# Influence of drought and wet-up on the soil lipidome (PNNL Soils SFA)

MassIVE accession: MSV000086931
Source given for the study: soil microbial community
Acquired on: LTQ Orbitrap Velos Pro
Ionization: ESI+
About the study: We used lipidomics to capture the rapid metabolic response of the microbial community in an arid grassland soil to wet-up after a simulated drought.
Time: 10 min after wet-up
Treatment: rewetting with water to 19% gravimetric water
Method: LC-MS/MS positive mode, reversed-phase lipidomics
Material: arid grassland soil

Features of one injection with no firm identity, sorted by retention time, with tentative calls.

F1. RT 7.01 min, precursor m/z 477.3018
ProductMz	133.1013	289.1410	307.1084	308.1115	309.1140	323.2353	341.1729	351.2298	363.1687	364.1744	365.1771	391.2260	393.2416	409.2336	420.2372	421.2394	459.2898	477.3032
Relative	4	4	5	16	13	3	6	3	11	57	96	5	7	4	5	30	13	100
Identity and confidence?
Mass differences fit H2O to 459.2898, C4H8 to 421.2394.

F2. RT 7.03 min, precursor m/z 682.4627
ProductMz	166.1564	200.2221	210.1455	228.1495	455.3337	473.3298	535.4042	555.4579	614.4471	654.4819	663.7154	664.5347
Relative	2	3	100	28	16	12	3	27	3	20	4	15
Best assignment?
Ion formula probably C36H64N3O9+.

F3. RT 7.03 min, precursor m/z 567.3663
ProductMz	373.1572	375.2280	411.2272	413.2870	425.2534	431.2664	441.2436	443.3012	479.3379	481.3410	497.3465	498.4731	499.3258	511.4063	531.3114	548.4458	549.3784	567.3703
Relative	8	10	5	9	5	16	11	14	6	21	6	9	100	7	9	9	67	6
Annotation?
Composition C35H51O6+; not identified further. This scan alone may not settle the call. Much of the strong signal is not assigned to this ion.

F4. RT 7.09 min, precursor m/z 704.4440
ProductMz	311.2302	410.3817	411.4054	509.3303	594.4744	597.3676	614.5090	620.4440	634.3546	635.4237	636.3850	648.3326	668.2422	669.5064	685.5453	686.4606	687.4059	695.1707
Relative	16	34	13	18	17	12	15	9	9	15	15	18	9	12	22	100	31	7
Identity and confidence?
Composition C36H63N3NaO9+; not identified further. Another ion of the same compound would help confirm this.

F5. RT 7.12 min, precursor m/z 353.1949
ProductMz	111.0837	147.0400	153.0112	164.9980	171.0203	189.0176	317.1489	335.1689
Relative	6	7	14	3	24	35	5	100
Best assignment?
Composition C19H29O6+; not identified further. This scan alone may not settle the call. Much of the strong signal is not assigned to this ion.

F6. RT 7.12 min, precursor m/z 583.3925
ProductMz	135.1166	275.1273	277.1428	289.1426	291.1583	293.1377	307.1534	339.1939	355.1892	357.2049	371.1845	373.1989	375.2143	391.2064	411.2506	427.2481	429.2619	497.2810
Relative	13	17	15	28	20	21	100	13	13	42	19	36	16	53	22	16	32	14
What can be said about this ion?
By mass alone: 135.1166 C10H15+.

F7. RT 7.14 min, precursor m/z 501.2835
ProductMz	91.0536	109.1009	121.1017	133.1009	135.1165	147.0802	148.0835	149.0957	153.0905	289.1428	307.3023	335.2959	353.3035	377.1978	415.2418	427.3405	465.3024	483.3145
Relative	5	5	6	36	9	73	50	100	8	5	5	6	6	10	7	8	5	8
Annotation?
C29H41O7+; most likely C29H40O7 as [M+H]+. No structure assigned. Estimated probability 0.73.
Fragment ions: 289.1428: C17H21O4+; 153.0905: C9H13O2+; 149.0957: C10H13O+; 147.0802: C10H11O+; 135.1165: C10H15+; 133.1009: C10H13+; 121.1017: C9H13+; 109.1009: C8H13+; 91.0536: C7H7+

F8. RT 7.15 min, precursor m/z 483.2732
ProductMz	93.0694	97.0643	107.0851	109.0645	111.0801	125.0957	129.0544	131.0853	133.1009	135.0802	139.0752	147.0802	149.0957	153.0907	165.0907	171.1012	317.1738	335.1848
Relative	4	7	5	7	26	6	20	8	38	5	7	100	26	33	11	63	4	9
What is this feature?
Ion formula probably C29H39O6+. Estimated probability 0.56.
Ranked candidates for C29H38O6 [M+H]+: C=CCC1OC(c2ccc(CCC)cc2)OC2C(C(O)CO)OC(c3ccc(CCC)cc3)OC12: 0.11; not listed: 0.89
Fragment ions: 335.1848: C19H27O5+; 317.1738: C19H25O4+; 171.1012: C9H15O3+; 165.0907: C10H13O2+; 153.0907: C9H13O2+; 149.0957: C10H13O+; 147.0802: C10H11O+; 139.0752: C8H11O2+; 135.0802: C9H11O+; 133.1009: C10H13+; 131.0853: C10H11+; 129.0544: C6H9O3+; 125.0957: C8H13O+; 111.0801: C7H11O+; 109.0645: C7H9O+; 107.0851: C8H11+; 97.0643: C6H9O+; 93.0694: C7H9+

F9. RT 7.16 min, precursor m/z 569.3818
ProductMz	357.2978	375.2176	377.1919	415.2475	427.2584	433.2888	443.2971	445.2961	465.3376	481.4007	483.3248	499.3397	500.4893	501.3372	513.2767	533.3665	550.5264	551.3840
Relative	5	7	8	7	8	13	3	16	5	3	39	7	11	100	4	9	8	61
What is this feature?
Ion formula probably C35H53O6+. Estimated probability 0.53.
Ranked candidates for C35H52O6 [M+H]+: C=C(C)C(O)CCC1(C)C(CC=C(C)C)CC2(CC=C(C)C)C(=O)C1(C(=O)C(C)C)C(=O)C1=C2OC(C(C)(C)O)C1: 0.08; C=C(C)C(O)CCC1(C)C(CC=C(C)C)CC2(CC=C(C)C)C(=O)C3=C(OC(C(C)(C)O)C3)C1(C(=O)C(C)C)C2=O: 0.07; not listed: 0.85
Fragment ions: 501.3372: C34H45O3+ (loss of CH8O3); 499.3397: C31H47O5+ (loss of C4H6O); 483.3248: C34H43O2+ (loss of CH10O4); 465.3376: C31H45O3+; 445.2961: C27H41O5+; 415.2475: C25H35O5+; 375.2176: C22H31O5+; 357.2978: C21H41O4+

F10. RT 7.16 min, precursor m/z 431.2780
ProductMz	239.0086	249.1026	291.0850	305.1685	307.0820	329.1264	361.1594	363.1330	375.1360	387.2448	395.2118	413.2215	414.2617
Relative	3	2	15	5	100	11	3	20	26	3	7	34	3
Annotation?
Composition C26H39O5+; not identified further. This scan alone may not settle the call. Much of the strong signal is not assigned to this ion.

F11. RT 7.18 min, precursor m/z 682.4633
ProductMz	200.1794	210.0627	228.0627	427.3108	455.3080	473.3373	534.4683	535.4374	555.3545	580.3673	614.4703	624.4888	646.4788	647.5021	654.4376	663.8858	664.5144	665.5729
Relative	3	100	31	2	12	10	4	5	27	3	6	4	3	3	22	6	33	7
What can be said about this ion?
[M+H]+ of C36H63N3O9; a weak lead is Enniatin A, CCC(C)C1C(=O)OC(C(C)C)C(=O)N(C)C(C(C)CC)C(=O)OC(C(C)C)C(=O)N(C)C(C(C)CC)C(=O)OC(C(C)C)C(=O)N1C or something close to it. Likely class: Peptidomimetics. This scan alone may not settle the call. Estimated probability 0.70.
Ranked candidates for C36H63N3O9 [M+H]+: Enniatin A, CCC(C)C1C(=O)OC(C(C)C)C(=O)N(C)C(C(C)CC)C(=O)OC(C(C)C)C(=O)N(C)C(C(C)CC)C(=O)OC(C(C)C)C(=O)N1C: 0.70; not listed: 0.30
Fragment ions: 555.3545: C33H49NO6+•; 473.3373: C28H45N2O4+; 228.0627: C10H12O6+•; 210.0627: C9H10N2O4+•

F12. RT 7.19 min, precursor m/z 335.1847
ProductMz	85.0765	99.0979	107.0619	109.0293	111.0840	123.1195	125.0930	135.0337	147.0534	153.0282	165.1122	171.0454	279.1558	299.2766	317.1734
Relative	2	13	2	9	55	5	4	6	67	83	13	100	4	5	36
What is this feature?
Composition C19H27O5+; not identified further. Another ion of the same compound would help confirm this. Much of the strong signal is not assigned to this ion.

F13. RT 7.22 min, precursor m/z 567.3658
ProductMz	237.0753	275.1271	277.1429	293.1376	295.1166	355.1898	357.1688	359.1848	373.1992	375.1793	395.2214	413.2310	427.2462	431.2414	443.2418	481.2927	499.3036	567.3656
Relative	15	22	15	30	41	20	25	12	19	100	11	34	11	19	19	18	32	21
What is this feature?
C35H51O6+; most likely C35H50O6 as [M+H]+. No structure assigned. Estimated probability 0.84.
Fragment ions: 567.3656: C35H51O6+ (precursor); 499.3036: C30H43O6+ (loss of C5H8); 481.2927: C30H41O5+ (loss of C5H10O); 443.2418: C26H35O6+; 431.2414: C25H35O6+; 427.2462: C26H35O5+; 413.2310: C25H33O5+; 395.2214: C25H31O4+; 375.1793: C21H27O6+; 373.1992: C22H29O5+; 359.1848: C21H27O5+; 357.1688: C21H25O5+; 355.1898: C22H27O4+; 295.1166: C15H19O6+; 293.1376: C16H21O5+; 277.1429: C16H21O4+; 275.1271: C16H19O4+; 237.0753: C12H13O5+

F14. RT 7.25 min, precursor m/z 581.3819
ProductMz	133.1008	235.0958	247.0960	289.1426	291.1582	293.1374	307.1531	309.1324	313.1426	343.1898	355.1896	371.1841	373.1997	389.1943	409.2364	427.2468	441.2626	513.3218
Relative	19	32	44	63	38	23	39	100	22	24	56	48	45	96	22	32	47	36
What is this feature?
Ion formula probably C36H53O6+. Estimated probability 0.58.
Fragment ions: 513.3218: C31H45O6+ (loss of C5H8); 441.2626: C27H37O5+; 427.2468: C26H35O5+; 409.2364: C26H33O4+; 389.1943: C22H29O6+; 373.1997: C22H29O5+; 371.1841: C22H27O5+; 355.1896: C22H27O4+; 343.1898: C21H27O4+; 313.1426: C19H21O4+; 309.1324: C16H21O6+; 307.1531: C17H23O5+; 293.1374: C16H21O5+; 291.1582: C17H23O4+; 289.1426: C17H21O4+; 247.0960: C14H15O4+; 235.0958: C13H15O4+; 133.1008: C10H13+

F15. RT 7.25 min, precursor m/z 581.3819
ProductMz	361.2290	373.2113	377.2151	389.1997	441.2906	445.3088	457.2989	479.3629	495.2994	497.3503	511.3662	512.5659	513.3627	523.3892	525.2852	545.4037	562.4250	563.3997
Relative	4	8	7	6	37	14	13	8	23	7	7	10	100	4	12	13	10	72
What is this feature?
Ion formula probably C36H53O6+. This scan alone may not settle the call. Much of the strong signal is not assigned to this ion.

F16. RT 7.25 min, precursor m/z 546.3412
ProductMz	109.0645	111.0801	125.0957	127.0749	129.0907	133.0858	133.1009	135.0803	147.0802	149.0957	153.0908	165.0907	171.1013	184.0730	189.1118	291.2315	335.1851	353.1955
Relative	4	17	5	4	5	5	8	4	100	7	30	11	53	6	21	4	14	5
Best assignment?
Ion formula probably C31H48NO7+. Estimated probability 0.57.
Fragment ions: 353.1955: C19H29O6+; 335.1851: C19H27O5+; 189.1118: C9H17O4+; 171.1013: C9H15O3+; 165.0907: C10H13O2+; 153.0908: C9H13O2+; 149.0957: C10H13O+; 147.0802: C10H11O+; 135.0803: C9H11O+; 133.1009: C10H13+; 129.0907: C7H13O2+; 125.0957: C8H13O+; 111.0801: C7H11O+; 109.0645: C7H9O+

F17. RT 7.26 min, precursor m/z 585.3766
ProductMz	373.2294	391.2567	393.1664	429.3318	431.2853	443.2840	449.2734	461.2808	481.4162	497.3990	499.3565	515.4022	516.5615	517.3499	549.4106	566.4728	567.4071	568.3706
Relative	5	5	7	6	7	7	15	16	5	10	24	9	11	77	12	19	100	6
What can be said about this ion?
Composition C35H53O7+; not identified further. This scan alone may not settle the call. Much of the strong signal is not assigned to this ion.

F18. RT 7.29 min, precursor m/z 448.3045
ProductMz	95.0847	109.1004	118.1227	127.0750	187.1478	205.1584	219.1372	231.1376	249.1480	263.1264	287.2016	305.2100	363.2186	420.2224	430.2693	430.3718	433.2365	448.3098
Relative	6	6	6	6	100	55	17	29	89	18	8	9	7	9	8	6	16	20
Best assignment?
Ion formula probably C26H42NO5+. Estimated probability 0.66.
Fragment ions: 448.3098: C26H42NO5+ (precursor); 305.2100: C19H29O3+; 263.1264: C15H19O4+; 249.1480: C15H21O3+; 231.1376: C15H19O2+; 219.1372: C14H19O2+; 205.1584: C14H21O+; 187.1478: C14H19+; 127.0750: C7H11O2+; 109.1004: C8H13+; 95.0847: C7H11+

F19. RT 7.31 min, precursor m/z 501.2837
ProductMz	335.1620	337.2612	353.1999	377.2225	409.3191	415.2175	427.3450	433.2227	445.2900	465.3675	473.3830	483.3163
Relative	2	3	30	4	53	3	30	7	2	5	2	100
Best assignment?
Ion formula probably C29H41O7+. This scan alone may not settle the call. Much of the strong signal is not assigned to this ion.

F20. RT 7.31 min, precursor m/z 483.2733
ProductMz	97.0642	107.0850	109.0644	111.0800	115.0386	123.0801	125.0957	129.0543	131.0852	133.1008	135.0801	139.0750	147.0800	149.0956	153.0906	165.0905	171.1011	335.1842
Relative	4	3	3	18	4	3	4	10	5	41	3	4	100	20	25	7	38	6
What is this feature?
Ion formula probably C29H39O6+. Estimated probability 0.56.
Ranked candidates for C29H38O6 [M+H]+: C=CCC1OC(c2ccc(CCC)cc2)OC2C(C(O)CO)OC(c3ccc(CCC)cc3)OC12: 0.11; not listed: 0.89
Fragment ions: 335.1842: C19H27O5+; 171.1011: C9H15O3+; 165.0905: C10H13O2+; 153.0906: C9H13O2+; 149.0956: C10H13O+; 147.0800: C10H11O+; 133.1008: C10H13+; 131.0852: C10H11+; 129.0543: C6H9O3+; 125.0957: C8H13O+; 111.0800: C7H11O+

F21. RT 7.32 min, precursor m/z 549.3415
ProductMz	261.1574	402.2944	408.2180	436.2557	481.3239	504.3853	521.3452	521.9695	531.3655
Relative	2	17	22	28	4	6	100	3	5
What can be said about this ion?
C32H45N4O4+; most likely C32H44N4O4 as [M+H]+. No structure assigned. This scan alone may not settle the call. Estimated probability 0.87.
Fragment ions: 521.3452: C31H45N4O3+ (loss of CO); 408.2180: C25H30NO4+

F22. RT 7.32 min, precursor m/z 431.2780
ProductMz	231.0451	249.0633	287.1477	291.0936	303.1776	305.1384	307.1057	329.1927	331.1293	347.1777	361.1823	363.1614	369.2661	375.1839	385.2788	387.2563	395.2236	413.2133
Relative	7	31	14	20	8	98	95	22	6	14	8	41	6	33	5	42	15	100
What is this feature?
Composition C26H39O5+; not identified further. This scan alone may not settle the call. Much of the strong signal is not assigned to this ion.

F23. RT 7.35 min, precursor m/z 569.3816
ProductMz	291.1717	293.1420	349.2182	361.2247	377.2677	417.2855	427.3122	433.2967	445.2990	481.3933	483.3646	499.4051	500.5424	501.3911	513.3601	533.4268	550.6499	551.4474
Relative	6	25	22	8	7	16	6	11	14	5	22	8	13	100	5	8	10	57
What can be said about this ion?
Composition C35H53O6+; not identified further. This scan alone may not settle the call.

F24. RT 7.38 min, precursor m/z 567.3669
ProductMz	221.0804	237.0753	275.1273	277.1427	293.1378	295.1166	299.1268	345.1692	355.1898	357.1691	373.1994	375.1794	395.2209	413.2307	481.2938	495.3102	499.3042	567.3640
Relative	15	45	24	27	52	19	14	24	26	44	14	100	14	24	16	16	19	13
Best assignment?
C35H51O6+; most likely C35H50O6 as [M+H]+. No structure assigned. Estimated probability 0.84.
Fragment ions: 567.3640: C35H51O6+ (precursor); 499.3042: C30H43O6+ (loss of C5H8); 495.3102: C31H43O5+ (loss of C4H8O); 481.2938: C30H41O5+ (loss of C5H10O); 413.2307: C25H33O5+; 395.2209: C25H31O4+; 375.1794: C21H27O6+; 373.1994: C22H29O5+; 357.1691: C21H25O5+; 355.1898: C22H27O4+; 345.1692: C20H25O5+; 299.1268: C18H19O4+; 295.1166: C15H19O6+; 293.1378: C16H21O5+; 277.1427: C16H21O4+; 275.1273: C16H19O4+; 237.0753: C12H13O5+; 221.0804: C12H13O4+

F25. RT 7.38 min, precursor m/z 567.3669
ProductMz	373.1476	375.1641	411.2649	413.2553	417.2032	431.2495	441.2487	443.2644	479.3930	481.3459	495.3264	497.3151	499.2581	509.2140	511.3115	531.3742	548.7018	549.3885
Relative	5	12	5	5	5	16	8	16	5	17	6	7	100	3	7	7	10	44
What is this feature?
Composition C35H51O6+; not identified further. This scan alone may not settle the call. Much of the strong signal is not assigned to this ion.
